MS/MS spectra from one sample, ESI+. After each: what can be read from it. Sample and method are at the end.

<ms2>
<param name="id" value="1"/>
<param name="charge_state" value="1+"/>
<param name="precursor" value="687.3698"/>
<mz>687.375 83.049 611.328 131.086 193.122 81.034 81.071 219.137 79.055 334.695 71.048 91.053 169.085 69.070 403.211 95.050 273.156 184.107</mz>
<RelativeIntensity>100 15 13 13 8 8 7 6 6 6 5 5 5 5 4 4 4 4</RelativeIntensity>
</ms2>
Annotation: Unknown. Retention time: 573 s.

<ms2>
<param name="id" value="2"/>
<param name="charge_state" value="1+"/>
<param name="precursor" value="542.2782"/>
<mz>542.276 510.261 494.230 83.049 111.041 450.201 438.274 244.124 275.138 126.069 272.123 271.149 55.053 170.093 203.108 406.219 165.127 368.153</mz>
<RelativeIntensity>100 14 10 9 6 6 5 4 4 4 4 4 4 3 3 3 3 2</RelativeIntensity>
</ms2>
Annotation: No annotation. Retention time: 526 s.

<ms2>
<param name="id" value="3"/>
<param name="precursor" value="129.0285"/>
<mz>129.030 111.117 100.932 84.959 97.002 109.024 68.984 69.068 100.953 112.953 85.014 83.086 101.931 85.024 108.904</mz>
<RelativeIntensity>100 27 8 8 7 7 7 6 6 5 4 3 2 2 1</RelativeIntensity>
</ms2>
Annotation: Reads as inorganic or metal-containing ion. This scan alone may not settle the call. Retention time: 507 s.

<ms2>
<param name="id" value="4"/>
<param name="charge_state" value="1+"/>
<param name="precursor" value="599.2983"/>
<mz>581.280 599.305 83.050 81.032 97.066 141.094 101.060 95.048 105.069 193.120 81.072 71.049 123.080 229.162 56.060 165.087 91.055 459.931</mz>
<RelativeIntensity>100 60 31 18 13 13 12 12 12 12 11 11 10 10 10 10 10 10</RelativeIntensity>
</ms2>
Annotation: Unassigned. Retention time: 589 s.

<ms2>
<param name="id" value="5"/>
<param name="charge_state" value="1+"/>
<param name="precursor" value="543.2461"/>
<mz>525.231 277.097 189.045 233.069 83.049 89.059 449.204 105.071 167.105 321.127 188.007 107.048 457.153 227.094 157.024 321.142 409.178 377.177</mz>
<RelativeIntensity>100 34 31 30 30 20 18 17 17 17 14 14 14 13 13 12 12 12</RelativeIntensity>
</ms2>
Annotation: Not annotated. Retention time: 531 s.

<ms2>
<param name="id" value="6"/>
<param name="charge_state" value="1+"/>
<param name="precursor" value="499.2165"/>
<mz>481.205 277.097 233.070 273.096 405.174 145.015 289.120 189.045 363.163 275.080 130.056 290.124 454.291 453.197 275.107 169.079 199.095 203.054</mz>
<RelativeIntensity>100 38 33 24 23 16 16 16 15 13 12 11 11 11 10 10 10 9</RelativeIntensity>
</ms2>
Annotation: Neutral losses: H2O to 481.205. Retention time: 509 s.

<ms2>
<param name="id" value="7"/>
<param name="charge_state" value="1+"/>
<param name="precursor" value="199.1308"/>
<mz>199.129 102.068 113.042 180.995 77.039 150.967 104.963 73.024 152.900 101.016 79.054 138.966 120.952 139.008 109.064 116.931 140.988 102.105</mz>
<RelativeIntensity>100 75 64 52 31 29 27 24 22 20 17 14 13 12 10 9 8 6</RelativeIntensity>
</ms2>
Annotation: No annotation. Retention time: 564 s.

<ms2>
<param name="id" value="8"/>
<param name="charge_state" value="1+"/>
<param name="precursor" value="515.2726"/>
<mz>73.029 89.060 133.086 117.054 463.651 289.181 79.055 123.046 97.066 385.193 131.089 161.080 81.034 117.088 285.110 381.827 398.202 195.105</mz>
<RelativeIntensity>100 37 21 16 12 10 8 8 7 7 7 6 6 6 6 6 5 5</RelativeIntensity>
<label>"C3H5O2+" "C4H9O2+" "C6H13O3+" "C5H9O3+" "" "" "C6H7+" "" "" "" "" "C7H13O4+" "C5H5O+" "" "" "" "" ""</label>
</ms2>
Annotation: Ion C22H43O13+, likely [M+H]+ of C22H42O13; structure open. Class: Carboxylic acids and derivatives. Retention time: 584 s.
Chance of each structure for C22H42O13 [M+H]+: O=C(O)CCOCCOCCOCCOCCOCCOCCOCCOCCOCCC(=O)O, p=0.45 | COC(=O)COCCOCCOCCOCCOCCOCCOCCOCCOCC(=O)OC, p=0.07 | COC(=O)COCCOCCOCCOCCOCCOCCOCCOCCOCCC(=O)O, p=0.06 | something else, p=0.42

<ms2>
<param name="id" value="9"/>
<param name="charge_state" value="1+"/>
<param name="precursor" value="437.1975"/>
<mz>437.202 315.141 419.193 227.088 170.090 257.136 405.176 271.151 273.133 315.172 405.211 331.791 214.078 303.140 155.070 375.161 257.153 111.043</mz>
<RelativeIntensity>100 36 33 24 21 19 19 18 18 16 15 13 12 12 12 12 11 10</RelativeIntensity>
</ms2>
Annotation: Neutral losses: C6H12O6 to 257.136. Retention time: 514 s.

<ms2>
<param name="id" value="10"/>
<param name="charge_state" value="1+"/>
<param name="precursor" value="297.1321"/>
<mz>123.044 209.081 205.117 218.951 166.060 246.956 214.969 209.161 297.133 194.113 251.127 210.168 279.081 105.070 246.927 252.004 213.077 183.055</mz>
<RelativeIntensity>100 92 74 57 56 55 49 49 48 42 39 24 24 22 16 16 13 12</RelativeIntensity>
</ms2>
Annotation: Neutral losses: CH2O2 to 251.127. Retention time: 537 s.

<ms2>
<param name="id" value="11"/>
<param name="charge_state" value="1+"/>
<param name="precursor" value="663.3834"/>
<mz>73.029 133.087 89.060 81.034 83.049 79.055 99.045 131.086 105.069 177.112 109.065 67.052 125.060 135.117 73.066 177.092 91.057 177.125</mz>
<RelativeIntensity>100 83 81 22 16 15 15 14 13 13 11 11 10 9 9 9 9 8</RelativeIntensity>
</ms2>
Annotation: Not annotated. Retention time: 609 s.

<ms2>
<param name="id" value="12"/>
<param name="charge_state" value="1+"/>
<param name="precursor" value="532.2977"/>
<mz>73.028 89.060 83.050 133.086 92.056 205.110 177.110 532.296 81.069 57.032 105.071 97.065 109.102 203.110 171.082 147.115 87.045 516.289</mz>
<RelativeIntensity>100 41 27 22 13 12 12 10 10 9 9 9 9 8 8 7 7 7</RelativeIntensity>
<label>"C3H5O2+" "C4H9O2+" "C5H7O+" "C6H13O3+" "" "C12H15NO2+•" "" "C22H46NO13+ (precursor)" "" "" "C8H9+" "C6H9O+" "C8H13+" "" "C12H11O+" "" "C4H7O2+" ""</label>
</ms2>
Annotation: Tentative composition C22H46NO13+. Retention time: 585 s.
Chance of each structure for C22H42O13 [M+NH4]+: O=C(O)CCOCCOCCOCCOCCOCCOCCOCCOCCOCCC(=O)O, p=0.50 | something else, p=0.50

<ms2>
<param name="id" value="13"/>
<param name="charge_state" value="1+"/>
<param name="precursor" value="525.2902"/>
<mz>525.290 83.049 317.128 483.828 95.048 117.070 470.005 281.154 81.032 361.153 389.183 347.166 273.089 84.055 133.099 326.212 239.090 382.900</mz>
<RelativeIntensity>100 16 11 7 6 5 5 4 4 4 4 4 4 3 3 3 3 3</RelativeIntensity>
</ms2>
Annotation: Unassigned. Retention time: 583 s.

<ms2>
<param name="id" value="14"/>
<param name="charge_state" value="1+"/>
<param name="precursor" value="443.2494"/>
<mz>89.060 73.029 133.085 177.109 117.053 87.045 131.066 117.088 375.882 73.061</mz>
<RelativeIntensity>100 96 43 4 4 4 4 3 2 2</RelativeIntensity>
<label>"C4H9O2+" "C3H5O2+" "" "" "" "C4H7O2+" "" "" "" ""</label>
</ms2>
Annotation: Ion C19H39O11+, likely [M+H]+ of C19H38O11; structure open. Retention time: 521 s.
Chance of each structure for C19H38O11 [M+H]+: O=COCCOCCOCCOCCOCCOCCOCCOCCOCCO (in silico), p=0.17 | O=C(O)CCOCCOCCOCCOCCOCCOCCOCCOCCO, p=0.05 | something else, p=0.78

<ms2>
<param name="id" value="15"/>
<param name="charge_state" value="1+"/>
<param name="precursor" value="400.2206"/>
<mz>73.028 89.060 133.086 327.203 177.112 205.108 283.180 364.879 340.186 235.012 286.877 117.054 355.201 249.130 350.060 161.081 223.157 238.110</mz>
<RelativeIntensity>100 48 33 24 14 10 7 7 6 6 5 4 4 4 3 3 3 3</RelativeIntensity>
<label>"C3H5O2+" "C4H9O2+" "C6H13O3+" "C14H31O8+" "C8H17O4+" "C9H17O5+" "" "" "" "" "" "C5H9O3+" "" "" "" "" "" ""</label>
</ms2>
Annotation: Tentative composition C16H34NO10+. Retention time: 519 s.
Chance of each structure for C16H30O10 [M+NH4]+: O=C(O)CCOCCOCCOCCOCCOCCOCCC(=O)O, p=0.38 | O=COCCOCCOCCOCCOCCOCCOCCOC=O (in silico), p=0.03 | something else, p=0.59

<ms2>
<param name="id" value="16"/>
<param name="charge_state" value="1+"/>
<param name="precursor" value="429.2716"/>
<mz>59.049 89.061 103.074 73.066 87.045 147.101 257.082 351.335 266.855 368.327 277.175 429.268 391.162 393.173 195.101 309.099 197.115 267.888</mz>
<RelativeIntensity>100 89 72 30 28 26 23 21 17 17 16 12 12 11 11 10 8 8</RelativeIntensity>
<label>"C3H7O+" "C4H9O2+" "" "" "C4H7O2+" "C7H15O3+" "" "" "" "" "" "C19H41O10+ (precursor)" "" "" "" "" "" ""</label>
</ms2>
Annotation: Tentative composition C19H41O10+. Retention time: 542 s.

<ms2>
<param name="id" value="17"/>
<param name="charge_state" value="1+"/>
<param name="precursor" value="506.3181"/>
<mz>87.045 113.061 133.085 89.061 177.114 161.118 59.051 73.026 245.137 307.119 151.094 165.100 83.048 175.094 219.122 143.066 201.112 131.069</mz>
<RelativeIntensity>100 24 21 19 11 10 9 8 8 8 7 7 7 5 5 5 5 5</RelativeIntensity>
<label>"C4H7O2+" "C6H9O2+" "C6H13O3+" "C4H9O2+" "C11H15NO+•" "C8H17O3+" "" "" "C12H21O5+" "" "" "" "C5H7O+" "" "C10H19O5+" "" "C10H17O4+" ""</label>
</ms2>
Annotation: Tentative composition C21H48NO12+. Retention time: 515 s.
Chance of each structure for C21H44O12 [M+NH4]+: OCCOCCOCC(COCCOCCO)(COCCOCCO)COCCOCCO, p=0.10 | COC(O)COCCOCCOCCOCCOCCOCCOCCOCCOCCO, p=0.05 | something else, p=0.85

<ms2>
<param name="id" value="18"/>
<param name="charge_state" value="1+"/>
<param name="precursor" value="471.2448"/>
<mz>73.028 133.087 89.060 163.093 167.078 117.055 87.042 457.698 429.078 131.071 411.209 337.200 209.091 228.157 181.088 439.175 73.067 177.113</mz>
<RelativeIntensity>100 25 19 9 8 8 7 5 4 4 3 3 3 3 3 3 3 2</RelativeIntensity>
<label>"C3H5O2+" "C6H13O3+" "C4H9O2+" "" "" "C5H9O3+" "" "" "" "" "" "" "" "" "" "" "" ""</label>
</ms2>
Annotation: Ion C20H39O12+, likely [M+H]+ of C20H38O12; structure open. Retention time: 566 s.
Chance of each structure for C20H38O12 [M+H]+: O=C(O)CCOCCOCCOCCOCCOCCOCCOCCOCCC(=O)O, p=0.50 | COC(=O)COCCOCCOCCOCCOCCOCCOCCOCC(=O)OC, p=0.08 | COC(=O)COCCOCCOCCOCCOCCOCCOCCOCCC(=O)O, p=0.04 | something else, p=0.38

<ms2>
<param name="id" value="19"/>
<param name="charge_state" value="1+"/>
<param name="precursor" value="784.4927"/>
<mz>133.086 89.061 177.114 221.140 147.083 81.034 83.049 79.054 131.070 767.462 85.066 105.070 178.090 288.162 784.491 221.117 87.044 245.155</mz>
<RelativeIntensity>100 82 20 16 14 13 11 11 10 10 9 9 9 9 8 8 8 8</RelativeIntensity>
<label>"C6H13O3+" "C4H9O2+" "C11H15NO+•" "C10H21O5+" "" "C5H5O+" "C5H7O+" "C6H7+" "C6H11O3+" "C34H71O18+" "C5H9O+" "C8H9+" "" "C17H22NO3+" "C34H74NO18+ (precursor)" "C13H17O3+" "C4H7O2+" "C16H21O2+"</label>
</ms2>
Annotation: Tentative composition C34H74NO18+. Retention time: 617 s.

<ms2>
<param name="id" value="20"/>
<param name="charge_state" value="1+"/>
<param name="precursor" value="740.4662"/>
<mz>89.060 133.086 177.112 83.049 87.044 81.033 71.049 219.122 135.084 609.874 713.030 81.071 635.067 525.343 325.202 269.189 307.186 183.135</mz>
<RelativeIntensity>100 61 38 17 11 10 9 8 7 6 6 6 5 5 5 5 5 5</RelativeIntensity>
<label>"C4H9O2+" "C6H13O3+" "C8H17O4+" "C5H7O+" "C4H7O2+" "C5H5O+" "C4H7O+" "" "" "" "" "C6H9+" "" "" "C18H29O5+" "C19H25O+" "" ""</label>
</ms2>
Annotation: [M+NH4]+ of C32H66O17, probably HO-PEG16-OH, OCCOCCOCCOCCOCCOCCOCCOCCOCCOCCOCCOCCOCCOCCOCCOCCO. Retention time: 604 s.
Chance of each structure for C32H66O17 [M+NH4]+: HO-PEG16-OH, OCCOCCOCCOCCOCCOCCOCCOCCOCCOCCOCCOCCOCCOCCOCCOCCO, p=0.79 | something else, p=0.21

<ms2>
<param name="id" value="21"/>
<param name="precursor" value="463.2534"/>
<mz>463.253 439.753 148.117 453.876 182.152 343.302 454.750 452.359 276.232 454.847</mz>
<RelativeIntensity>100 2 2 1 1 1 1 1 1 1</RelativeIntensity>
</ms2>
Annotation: Ion formula C20H40NaO10+; adduct and structure open. This ion alone may not settle the call. Retention time: 620 s.

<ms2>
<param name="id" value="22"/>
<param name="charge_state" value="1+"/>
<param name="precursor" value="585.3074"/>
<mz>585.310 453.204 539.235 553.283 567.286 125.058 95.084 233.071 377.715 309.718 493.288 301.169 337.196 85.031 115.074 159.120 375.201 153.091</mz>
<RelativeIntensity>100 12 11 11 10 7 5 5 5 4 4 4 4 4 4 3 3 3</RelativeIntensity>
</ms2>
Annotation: Neutral losses: CH4O to 553.283. Retention time: 541 s.

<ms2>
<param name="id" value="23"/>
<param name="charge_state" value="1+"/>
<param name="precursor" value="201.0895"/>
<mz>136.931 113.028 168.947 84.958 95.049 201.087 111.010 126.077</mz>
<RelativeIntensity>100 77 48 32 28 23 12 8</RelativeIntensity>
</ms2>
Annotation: Ion formula C11H14NaO2+; adduct and structure open. This ion alone may not settle the call. Some main peaks are unassigned, so the spectrum may be mixed. Retention time: 595 s.

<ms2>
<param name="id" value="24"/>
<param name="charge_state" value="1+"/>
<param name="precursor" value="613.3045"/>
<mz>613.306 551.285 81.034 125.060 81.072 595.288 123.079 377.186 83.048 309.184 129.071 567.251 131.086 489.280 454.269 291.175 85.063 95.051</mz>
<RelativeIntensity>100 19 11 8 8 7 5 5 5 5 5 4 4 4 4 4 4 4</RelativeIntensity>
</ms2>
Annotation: Unassigned. Retention time: 528 s.

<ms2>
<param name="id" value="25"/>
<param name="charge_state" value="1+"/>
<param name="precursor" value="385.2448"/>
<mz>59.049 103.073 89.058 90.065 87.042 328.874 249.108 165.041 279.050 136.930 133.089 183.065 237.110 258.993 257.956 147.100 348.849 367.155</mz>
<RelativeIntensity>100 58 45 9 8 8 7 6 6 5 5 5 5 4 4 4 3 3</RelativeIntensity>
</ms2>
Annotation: Tentative composition C17H37O9+. This scan alone may not settle the call. Retention time: 517 s.

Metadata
Source: Mus musculus
Instrument: 6545 Q-TOF LC/MS
Preparation in this study: BALF extracted with chloroform-methanol-water (1:3:1); Agilent 6545 Q-TOF, Poroshell 120 SB-C18 reversed-phase column, positive ESI mode, MS1 threshold 1E4, MS2 1E3.
Sample: latitude and longitude as deposited: 40.00 N, 83.02 W; treatment: ARDS, engineered EVs (IL10); material: bronchoalveolar lavage fluid; extract: chloroform-methanol-water (1:3:1); health: ARDS
Dataset: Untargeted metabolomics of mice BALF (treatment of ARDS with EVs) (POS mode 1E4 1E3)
